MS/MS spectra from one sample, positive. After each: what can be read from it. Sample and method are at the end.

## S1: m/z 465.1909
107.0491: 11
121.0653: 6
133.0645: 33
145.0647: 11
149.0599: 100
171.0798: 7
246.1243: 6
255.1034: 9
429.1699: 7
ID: Ion formula probably C27H29O7+. Elutes at 3.6 min.
Peak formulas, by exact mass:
- 429.1699 C27H25O5+ loss of 2 H2O
- 171.0798 C12H11O+
- 149.0599 C9H9O2+
- 145.0647 C10H9O+
- 133.0645 C9H9O+
- 121.0653 C8H9O+
- 107.0491 C7H7O+

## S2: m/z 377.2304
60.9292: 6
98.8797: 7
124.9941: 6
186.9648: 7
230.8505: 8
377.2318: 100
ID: Ion formula probably C20H34NaO5+. This scan alone may not settle the call. Elutes at 3.8 min.

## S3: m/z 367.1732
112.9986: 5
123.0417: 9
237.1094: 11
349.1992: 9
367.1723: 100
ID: Ion formula probably C17H28NaO7+. This scan alone may not settle the call. Elutes at 4.0 min.
Peak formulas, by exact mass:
- 367.1723 precursor
- 237.1094 C11H18NaO4+
- 123.0417 C5H8NaO2+

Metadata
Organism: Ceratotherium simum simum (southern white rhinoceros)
MS platform: Q Exactive
Run details: material: feces; health: healthy; sex: male; extract: methanol-water (1:1); method: C18 reverse phase, positive ESI, Q Exactive
Dataset: SD Zoo - Rhino fecal samples 2019
